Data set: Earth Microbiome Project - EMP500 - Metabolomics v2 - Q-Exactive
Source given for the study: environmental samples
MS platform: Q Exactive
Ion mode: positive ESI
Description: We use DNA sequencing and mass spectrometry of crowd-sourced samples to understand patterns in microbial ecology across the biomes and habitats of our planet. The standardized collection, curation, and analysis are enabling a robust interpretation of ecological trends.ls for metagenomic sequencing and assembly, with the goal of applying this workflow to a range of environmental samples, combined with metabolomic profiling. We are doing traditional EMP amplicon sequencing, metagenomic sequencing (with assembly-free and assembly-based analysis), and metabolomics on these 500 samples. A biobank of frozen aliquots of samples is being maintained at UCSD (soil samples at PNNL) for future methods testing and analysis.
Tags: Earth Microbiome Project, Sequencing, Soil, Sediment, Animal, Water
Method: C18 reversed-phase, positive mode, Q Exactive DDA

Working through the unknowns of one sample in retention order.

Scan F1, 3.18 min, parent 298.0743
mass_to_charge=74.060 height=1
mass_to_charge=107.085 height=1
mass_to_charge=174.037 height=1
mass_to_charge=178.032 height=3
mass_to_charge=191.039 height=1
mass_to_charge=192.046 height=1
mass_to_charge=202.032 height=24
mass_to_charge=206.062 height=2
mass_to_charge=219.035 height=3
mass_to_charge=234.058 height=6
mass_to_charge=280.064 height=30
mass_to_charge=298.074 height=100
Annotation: Likely formula C13H15NO5S ([M+H]+, ion C13H16NO5S+). This scan alone may not settle the call. Estimated probability 0.76.
Peak formulas, by exact mass: m/z 178.032 C9H8NOS+ | m/z 202.032 C11H8NOS+ loss of C2H8O4 | m/z 219.035 C11H9NO2S+• | m/z 234.058 C12H12NO2S+ loss of CH2O2 + H2O | m/z 280.064 C13H14NO4S+ loss of H2O | m/z 298.074 C13H16NO5S+ precursor

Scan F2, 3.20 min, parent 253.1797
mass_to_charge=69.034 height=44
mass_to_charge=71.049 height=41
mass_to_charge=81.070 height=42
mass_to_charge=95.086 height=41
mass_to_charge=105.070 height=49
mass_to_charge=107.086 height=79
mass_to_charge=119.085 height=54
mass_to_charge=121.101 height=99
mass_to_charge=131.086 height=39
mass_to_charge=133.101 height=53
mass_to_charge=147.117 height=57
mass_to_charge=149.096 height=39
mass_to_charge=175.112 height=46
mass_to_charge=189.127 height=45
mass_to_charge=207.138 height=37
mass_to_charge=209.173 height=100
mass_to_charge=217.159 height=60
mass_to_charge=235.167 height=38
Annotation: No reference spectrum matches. No formula scored well. Losses from the precursor: 2 H2O to 217.159, C2H6O to 207.138. Fragments with one fitting formula: 149.096 C10H13O+, 119.085 C9H11+, 107.086 C8H11+, 105.070 C8H9+, 95.086 C7H11+, 81.070 C6H9+, 71.049 C4H7O+, 69.034 C4H5O+.

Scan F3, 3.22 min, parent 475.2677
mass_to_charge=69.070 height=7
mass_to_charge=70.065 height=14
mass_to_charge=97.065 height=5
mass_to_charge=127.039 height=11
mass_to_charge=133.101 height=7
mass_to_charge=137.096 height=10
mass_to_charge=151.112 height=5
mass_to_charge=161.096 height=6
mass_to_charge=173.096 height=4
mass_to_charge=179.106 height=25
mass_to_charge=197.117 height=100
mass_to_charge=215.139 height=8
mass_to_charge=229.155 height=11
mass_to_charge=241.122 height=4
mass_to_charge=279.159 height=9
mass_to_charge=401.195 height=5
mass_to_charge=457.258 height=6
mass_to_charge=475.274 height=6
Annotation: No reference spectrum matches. Formula candidates: C26H36N4NaO3+ 0.09. Fragments with one fitting formula: 151.112 C10H15O+, 137.096 C9H13O+, 127.039 C6H7O3+, 97.065 C6H9O+, 70.065 C4H8N+, 69.070 C5H9+.

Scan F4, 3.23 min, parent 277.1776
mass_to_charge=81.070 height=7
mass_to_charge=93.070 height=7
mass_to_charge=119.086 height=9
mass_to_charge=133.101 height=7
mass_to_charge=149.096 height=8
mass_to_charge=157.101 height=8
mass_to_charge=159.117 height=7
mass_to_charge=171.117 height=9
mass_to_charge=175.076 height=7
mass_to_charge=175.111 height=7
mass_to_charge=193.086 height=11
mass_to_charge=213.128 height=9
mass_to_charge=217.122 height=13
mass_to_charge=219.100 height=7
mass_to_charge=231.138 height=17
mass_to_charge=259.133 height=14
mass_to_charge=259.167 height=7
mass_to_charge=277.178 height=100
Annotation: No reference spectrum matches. No formula scored well. Losses from the precursor: H2O to 259.167. Fragments with one fitting formula: 171.117 C13H15+, 157.101 C12H13+, 149.096 C10H13O+, 93.070 C7H9+, 81.070 C6H9+.

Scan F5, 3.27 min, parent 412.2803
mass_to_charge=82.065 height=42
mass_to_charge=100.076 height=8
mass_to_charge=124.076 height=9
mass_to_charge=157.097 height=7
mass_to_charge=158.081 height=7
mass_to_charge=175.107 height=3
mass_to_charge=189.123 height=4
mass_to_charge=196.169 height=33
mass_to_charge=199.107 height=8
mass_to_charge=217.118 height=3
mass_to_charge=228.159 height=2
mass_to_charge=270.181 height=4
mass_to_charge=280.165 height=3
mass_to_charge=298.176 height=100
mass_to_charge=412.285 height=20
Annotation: Likely formula C21H37N3O5 ([M+H]+, ion C21H38N3O5+). Estimated probability 0.76.
Peak formulas, by exact mass: m/z 82.065 C5H8N+ | m/z 100.076 C5H10NO+ | m/z 124.076 C7H10NO+ | m/z 157.097 C7H13N2O2+ | m/z 158.081 C7H12NO3+ | m/z 196.169 C12H22NO+ | m/z 199.107 C9H15N2O3+ | m/z 270.181 C13H24N3O3+ | m/z 298.176 C14H24N3O4+ | m/z 412.285 C21H38N3O5+ precursor

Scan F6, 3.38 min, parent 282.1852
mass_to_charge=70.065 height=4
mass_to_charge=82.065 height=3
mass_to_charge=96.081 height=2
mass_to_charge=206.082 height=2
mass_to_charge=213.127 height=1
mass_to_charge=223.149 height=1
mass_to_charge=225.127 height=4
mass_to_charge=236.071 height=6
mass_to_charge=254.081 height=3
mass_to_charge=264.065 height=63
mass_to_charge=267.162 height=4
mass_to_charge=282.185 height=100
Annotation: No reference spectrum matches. No formula scored well. Fragments with one fitting formula: 82.065 C5H8N+, 70.065 C4H8N+.

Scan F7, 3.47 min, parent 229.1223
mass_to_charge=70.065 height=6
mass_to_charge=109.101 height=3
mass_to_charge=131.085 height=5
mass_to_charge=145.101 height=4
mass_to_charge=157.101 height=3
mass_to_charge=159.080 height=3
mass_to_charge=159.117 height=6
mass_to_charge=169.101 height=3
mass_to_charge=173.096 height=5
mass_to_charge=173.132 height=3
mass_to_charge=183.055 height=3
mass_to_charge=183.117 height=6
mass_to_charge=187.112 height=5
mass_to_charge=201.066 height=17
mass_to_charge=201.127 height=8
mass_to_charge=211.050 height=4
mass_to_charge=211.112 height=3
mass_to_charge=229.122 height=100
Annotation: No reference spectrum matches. No formula scored well. Losses from the precursor: H2O to 211.112, CO to 201.127, C2H2O to 187.112, CH2O2 to 183.117. Fragments with one fitting formula: 169.101 C13H13+, 157.101 C12H13+, 131.085 C10H11+, 109.101 C8H13+, 70.065 C4H8N+. Commonly read as 70.065 (proline immonium), though other structures fit.

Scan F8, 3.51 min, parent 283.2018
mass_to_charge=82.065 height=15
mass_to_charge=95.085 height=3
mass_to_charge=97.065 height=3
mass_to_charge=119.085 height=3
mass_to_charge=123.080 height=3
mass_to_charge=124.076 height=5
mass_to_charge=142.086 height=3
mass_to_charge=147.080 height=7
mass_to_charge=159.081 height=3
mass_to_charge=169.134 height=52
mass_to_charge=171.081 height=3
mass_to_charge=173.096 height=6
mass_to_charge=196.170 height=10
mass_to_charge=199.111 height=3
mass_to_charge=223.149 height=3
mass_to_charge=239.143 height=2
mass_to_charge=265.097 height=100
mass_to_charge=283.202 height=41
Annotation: Best ion formula, uncertain: C15H27N2O3+. This scan alone may not settle the call.
